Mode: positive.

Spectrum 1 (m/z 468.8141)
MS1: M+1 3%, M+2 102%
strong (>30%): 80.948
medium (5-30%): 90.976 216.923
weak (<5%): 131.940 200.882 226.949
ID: Likely inorganic or metal-containing ion. Confidence 0.80. tR 502 s. Collision energy 50.

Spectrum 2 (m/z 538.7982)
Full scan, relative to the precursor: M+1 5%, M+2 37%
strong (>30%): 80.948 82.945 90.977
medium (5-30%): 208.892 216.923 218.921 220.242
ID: Likely inorganic or metal-containing ion. Confidence 0.80. tR 503 s. Collision energy 50.

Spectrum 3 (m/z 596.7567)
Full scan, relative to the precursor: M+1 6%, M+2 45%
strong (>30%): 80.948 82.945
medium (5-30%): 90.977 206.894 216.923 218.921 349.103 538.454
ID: Likely inorganic or metal-containing ion. Confidence 0.80. tR 503 s. Collision energy 50.

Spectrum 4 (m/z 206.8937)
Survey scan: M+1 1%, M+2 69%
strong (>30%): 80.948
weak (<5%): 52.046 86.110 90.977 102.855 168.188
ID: Reads as salt cluster ion (CHO2Cl2Na4+). This scan alone may not settle the call. Confidence 0.95. tR 503 s. Collision energy 50.

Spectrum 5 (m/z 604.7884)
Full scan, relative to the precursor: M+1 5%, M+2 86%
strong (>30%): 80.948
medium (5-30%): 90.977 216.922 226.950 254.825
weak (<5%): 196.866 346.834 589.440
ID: Likely inorganic or metal-containing ion. Confidence 0.80. tR 503 s. Collision energy 50.

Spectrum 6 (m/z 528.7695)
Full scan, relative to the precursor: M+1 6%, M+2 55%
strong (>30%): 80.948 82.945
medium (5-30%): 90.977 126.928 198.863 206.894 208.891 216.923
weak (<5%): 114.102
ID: Likely inorganic or metal-containing ion. Confidence 0.80. tR 503 s. Collision energy 50.

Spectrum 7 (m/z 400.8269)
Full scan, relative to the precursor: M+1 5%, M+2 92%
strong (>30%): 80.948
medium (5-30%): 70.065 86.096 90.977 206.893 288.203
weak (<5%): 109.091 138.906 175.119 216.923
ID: Likely inorganic or metal-containing ion. Confidence 0.80. tR 503 s. Collision energy 50.

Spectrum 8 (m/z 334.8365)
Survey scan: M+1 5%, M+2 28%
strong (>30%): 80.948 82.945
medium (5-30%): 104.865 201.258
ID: Likely inorganic or metal-containing ion. Confidence 0.65. tR 503 s. Collision energy 50.

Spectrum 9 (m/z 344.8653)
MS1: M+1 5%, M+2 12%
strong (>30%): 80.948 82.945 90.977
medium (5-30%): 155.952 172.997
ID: Likely inorganic or metal-containing ion. Confidence 0.80. tR 502 s. Collision energy 50.

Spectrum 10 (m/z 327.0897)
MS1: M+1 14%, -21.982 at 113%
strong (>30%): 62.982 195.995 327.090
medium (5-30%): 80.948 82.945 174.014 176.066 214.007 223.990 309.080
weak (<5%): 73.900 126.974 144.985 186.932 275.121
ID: Tentative composition C12H21N2NaO3PS+. Another ion of the same compound would help confirm this. tR 501 s. Collision energy 50.

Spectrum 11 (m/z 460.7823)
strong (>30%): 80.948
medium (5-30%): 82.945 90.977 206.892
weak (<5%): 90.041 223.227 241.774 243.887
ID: Likely inorganic or metal-containing ion. This scan alone may not settle the call. Confidence 0.78. tR 503 s. Collision energy 50.

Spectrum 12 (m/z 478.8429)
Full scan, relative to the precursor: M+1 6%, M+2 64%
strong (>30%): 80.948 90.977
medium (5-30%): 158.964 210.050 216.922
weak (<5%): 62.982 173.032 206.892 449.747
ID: Likely inorganic or metal-containing ion. Confidence 0.80. tR 501 s. Collision energy 50.

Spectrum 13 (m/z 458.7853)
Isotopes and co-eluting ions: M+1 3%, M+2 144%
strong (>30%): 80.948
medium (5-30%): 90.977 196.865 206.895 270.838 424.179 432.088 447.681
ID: Likely inorganic or metal-containing ion. Confidence 0.80. tR 503 s. Collision energy 50.

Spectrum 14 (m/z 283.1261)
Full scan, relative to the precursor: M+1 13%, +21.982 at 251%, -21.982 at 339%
strong (>30%): 152.031 [C5H7NNaO3+] 170.043 [C5H9NNaO4+] 283.128 [precursor]
medium (5-30%): 65.064 117.023 181.033
ID: C11H20N2NaO5+; most likely C11H20N2O5 as [M+Na]+. No structure assigned. Likely class: Carboxylic acids and derivatives. Confidence 0.78. tR 502 s. Collision energy 50.
Possible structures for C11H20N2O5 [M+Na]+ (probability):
  0.05 gamma-Glutamylleucine, CC(C)CC(NC(=O)CCC(N)C(=O)O)C(=O)O
  0.04 gamma-Glu-Ile, CCC(C)C(NC(=O)CCC(N)C(=O)O)C(=O)O
  0.03 CN(C)CCCC(=O)NC(CCC(=O)O)C(=O)O (in silico)
  0.88 none of these

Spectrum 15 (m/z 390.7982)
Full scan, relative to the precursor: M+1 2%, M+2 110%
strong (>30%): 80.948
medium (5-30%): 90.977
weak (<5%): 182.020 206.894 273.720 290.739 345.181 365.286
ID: Likely inorganic or metal-containing ion. Confidence 0.80. tR 503 s. Collision energy 50.

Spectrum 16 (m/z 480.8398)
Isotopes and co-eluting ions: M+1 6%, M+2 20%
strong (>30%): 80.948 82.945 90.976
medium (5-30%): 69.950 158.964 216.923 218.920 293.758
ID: Likely inorganic or metal-containing ion. Confidence 0.80. tR 502 s. Collision energy 50.

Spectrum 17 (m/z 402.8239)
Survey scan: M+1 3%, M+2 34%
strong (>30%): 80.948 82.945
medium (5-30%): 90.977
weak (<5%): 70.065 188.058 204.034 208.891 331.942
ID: Likely inorganic or metal-containing ion. This scan alone may not settle the call. Confidence 0.78. tR 503 s. Collision energy 50.

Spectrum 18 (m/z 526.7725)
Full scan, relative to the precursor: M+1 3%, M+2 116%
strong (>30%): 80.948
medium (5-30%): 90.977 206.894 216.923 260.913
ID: Likely inorganic or metal-containing ion. Confidence 0.80. tR 503 s. Collision energy 50.

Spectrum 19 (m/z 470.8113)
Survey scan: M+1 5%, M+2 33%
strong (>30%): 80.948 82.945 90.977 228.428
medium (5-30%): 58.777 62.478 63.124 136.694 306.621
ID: Likely inorganic or metal-containing ion. Confidence 0.80. tR 504 s. Collision energy 50.

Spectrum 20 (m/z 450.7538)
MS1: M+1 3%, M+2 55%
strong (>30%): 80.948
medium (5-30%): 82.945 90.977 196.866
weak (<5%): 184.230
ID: Likely inorganic or metal-containing ion. Confidence 0.80. tR 504 s. Collision energy 50.

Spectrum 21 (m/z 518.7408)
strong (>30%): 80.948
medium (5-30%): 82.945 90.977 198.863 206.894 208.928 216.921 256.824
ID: Likely inorganic or metal-containing ion. Confidence 0.80. tR 504 s. Collision energy 50.

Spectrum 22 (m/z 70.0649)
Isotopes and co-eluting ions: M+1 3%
strong (>30%): 70.065 [precursor]
weak (<5%): 43.054 [C3H7+ loss of HCN] 68.049
ID: Ion formula C4H8N+; adduct and structure open. May be an in-source fragment. Confidence 0.99. tR 501 s. Collision energy 50.

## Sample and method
Mass spectrometer: Thermo Orbitrap Exploris 240
Run type: pooled QC
Sample metadata: material: Bacterial cells
Project: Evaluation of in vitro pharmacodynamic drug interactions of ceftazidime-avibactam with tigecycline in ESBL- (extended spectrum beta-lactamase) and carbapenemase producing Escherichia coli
